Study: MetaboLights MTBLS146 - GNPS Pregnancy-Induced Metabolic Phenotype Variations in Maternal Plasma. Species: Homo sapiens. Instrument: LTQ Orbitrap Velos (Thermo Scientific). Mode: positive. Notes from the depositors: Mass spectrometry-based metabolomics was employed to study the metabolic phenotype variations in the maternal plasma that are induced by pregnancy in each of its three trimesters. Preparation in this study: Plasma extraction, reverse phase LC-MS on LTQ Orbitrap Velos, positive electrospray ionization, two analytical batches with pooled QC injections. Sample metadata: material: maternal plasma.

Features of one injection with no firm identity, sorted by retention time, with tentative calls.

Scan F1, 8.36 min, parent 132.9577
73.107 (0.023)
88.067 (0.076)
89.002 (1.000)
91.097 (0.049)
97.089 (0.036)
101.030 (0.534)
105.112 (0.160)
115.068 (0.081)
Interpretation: Reads as inorganic or metal-containing ion. This scan alone may not settle the call.

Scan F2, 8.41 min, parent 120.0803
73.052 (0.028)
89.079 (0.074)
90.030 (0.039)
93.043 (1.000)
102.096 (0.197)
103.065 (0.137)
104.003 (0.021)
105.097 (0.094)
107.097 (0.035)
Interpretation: Best ion formula, uncertain: C8H10N+. This scan alone may not settle the call. Some main peaks are unassigned, so the spectrum may be mixed.

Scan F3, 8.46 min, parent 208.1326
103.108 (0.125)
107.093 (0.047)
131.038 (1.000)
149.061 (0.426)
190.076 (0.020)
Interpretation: Best ion formula, uncertain: C12H18NO2+. This scan alone may not settle the call. Some main peaks are unassigned, so the spectrum may be mixed.

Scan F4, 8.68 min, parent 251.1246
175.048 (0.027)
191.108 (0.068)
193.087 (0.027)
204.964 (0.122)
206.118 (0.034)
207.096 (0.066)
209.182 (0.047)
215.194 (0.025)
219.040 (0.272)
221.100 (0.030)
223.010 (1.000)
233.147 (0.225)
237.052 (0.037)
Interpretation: Ion formula C12H20NaO4+; adduct and structure open. This ion alone may not settle the call. Some main peaks are unassigned, so the spectrum may be mixed.

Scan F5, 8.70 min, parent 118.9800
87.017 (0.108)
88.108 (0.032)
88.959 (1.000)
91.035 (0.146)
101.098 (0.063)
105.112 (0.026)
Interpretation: Reads as inorganic or metal-containing ion. This scan alone may not settle the call.

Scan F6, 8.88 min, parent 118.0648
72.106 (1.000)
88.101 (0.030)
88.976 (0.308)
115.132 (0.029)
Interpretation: Best ion formula, uncertain: C8H8N+. This scan alone may not settle the call. Some main peaks are unassigned, so the spectrum may be mixed.

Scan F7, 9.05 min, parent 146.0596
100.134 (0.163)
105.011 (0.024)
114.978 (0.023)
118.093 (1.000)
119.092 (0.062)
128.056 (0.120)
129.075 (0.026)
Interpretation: Best ion formula, uncertain: C9H8NO+. This scan alone may not settle the call. Some main peaks are unassigned, so the spectrum may be mixed.

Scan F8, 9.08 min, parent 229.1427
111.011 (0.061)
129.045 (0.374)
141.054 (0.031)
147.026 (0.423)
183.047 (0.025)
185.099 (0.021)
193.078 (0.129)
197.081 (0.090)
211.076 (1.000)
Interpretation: Best ion formula, uncertain: C12H21O4+. This scan alone may not settle the call. Some main peaks are unassigned, so the spectrum may be mixed.

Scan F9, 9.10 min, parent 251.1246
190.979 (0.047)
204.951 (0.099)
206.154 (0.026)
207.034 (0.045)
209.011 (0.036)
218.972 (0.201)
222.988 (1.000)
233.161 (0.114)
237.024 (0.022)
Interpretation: Best ion formula, uncertain: C12H20NaO4+. This ion alone may not settle the call. Some main peaks are unassigned, so the spectrum may be mixed.

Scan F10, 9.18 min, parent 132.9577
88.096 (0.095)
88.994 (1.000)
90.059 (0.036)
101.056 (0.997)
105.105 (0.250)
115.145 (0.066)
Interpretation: Reads as inorganic or metal-containing ion. This scan alone may not settle the call.

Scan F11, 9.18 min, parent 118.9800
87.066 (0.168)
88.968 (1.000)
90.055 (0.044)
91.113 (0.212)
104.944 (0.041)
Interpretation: Reads as inorganic or metal-containing ion. This scan alone may not settle the call.

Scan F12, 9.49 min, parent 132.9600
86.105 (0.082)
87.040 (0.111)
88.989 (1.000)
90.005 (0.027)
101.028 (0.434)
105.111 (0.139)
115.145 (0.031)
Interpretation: Reads as inorganic or metal-containing ion. This scan alone may not settle the call.

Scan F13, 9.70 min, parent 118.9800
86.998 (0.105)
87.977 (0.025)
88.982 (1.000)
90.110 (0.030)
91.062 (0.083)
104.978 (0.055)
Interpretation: Reads as inorganic or metal-containing ion. This scan alone may not settle the call.

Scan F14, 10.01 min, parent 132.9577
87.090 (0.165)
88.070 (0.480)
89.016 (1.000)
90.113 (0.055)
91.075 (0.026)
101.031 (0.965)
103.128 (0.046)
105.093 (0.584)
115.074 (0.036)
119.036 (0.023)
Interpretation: Reads as inorganic or metal-containing ion. This scan alone may not settle the call.

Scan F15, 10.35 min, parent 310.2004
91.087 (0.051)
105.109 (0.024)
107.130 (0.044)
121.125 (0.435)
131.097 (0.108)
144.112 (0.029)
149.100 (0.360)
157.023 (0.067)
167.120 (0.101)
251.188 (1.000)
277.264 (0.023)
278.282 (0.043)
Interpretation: Best ion formula, uncertain: C15H29NNaO4+. This ion alone may not settle the call. Some main peaks are unassigned, so the spectrum may be mixed.

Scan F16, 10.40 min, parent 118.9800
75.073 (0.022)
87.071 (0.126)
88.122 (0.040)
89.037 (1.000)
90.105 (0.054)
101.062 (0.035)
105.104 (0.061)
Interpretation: Reads as inorganic or metal-containing ion. This scan alone may not settle the call.

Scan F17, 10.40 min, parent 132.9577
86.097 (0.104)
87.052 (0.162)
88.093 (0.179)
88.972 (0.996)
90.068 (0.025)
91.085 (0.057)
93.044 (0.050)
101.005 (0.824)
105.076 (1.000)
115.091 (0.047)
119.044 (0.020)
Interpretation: Reads as inorganic or metal-containing ion. This scan alone may not settle the call.

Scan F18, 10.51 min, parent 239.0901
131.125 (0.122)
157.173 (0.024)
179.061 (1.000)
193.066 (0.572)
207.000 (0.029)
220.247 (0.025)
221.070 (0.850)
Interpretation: Best ion formula, uncertain: C12H15O5+. This scan alone may not settle the call. Some main peaks are unassigned, so the spectrum may be mixed.

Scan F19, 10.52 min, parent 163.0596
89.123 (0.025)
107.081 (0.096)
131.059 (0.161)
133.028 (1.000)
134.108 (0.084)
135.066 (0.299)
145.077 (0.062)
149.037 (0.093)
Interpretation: Best ion formula, uncertain: C6H11O5+. This scan alone may not settle the call. Some main peaks are unassigned, so the spectrum may be mixed.
